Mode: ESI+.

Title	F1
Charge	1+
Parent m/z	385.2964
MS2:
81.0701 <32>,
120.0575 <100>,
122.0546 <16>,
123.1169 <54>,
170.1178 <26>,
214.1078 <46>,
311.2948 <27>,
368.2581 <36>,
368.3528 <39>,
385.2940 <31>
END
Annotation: By mass alone: 170.1178 C9H16NO2+, 123.1169 C9H15+, 81.0701 C6H9+. RT = 396 s

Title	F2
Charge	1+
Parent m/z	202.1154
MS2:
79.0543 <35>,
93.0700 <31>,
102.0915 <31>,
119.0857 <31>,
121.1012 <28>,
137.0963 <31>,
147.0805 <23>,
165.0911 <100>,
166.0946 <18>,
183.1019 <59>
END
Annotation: Likely formula C10H16O4 ([M+H]+, ion C10H17O4+). What was isolated is the M+1 isotope of that ion. (p = 0.86). RT = 366 s

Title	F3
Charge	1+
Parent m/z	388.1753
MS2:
99.0442 <28> C5H7O2+,
198.0553 <16> C12H8NO2+,
199.1486 <13> C15H19+,
216.0663 <20> C12H10NO3+,
247.1673 <17>,
254.1168 <30> C16H16NO2+,
272.1282 <100> C16H18NO3+,
273.1317 <13>,
342.2063 <15>,
388.1737 <59> C21H26NO6+ precursor
END
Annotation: Likely formula C21H25NO6 ([M+H]+, ion C21H26NO6+). (p = 0.80). RT = 322 s

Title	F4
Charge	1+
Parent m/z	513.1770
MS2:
83.0492 <10> C5H7O+,
135.0443 <5> C8H7O2+,
139.0390 <30> C7H7O3+,
177.0914 <4>,
203.1067 <100> C13H15O2+,
204.1102 <6>,
205.0862 <11> C12H13O3+,
219.1013 <7> C13H15O3+,
247.0964 <25> C14H15O4+,
513.1757 <9> C27H29O10+ precursor
END
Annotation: Ion formula probably C27H29O10+. (p = 0.51). RT = 359 s

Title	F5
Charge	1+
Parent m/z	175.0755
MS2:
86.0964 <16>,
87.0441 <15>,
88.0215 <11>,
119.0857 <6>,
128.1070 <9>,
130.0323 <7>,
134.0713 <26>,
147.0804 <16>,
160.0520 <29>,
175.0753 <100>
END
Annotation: Losses from the precursor: CO to 147.0804. By mass alone: 134.0713 C7H8N3+, 128.1070 C7H14NO+, 119.0857 C9H11+, 86.0964 C5H12N+. Possible markers: 86.0964 (leucine or isoleucine immonium). RT = 340 s

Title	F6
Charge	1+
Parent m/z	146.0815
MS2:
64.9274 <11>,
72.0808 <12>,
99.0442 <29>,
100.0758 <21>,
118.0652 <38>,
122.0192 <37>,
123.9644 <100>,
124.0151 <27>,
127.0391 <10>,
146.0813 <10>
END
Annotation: Ion formula probably C6H12NO3+. May be an in-source fragment. Some main peaks are unassigned, so the spectrum may be mixed. RT = 357 s

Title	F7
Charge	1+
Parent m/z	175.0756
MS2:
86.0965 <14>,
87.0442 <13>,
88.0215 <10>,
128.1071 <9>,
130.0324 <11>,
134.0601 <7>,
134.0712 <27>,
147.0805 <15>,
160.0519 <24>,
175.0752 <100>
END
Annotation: Losses from the precursor: CO to 147.0805. By mass alone: 134.0712 C7H8N3+, 128.1071 C7H14NO+, 86.0965 C5H12N+. Possible markers: 86.0965 (leucine or isoleucine immonium). RT = 364 s

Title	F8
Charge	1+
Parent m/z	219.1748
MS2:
69.0337 <13> C4H5O+,
81.0701 <18> C6H9+,
89.0597 <14>,
93.0700 <11> C7H9+,
113.0599 <30>,
135.1166 <12> C10H15+ (loss of C5H8O),
149.0960 <13> C10H13O+ (loss of C5H10),
177.0909 <15>,
201.1636 <14> C15H21+ (loss of H2O),
219.1743 <100> C15H23O+ precursor
END
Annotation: Composition C15H23O+; not identified further. (p = 0.98). RT = 368 s.
Structure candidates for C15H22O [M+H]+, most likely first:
Nootkatone, C=C(C)C1CCC2=CC(=O)CC(C)C2(C)C1 (0.26)
C=C(C)C1CC2(C)C(=CCCC2C)CC1=O (0.06)
something else (0.68)

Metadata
Species: Alternaria
MS platform: Q Exactive
Study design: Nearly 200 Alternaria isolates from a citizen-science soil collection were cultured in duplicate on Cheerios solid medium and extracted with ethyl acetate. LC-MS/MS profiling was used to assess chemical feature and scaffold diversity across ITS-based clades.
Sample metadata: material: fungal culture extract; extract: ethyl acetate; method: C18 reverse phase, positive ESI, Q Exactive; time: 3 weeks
Project: Chemical and Genetic Fungal Diversity
MassIVE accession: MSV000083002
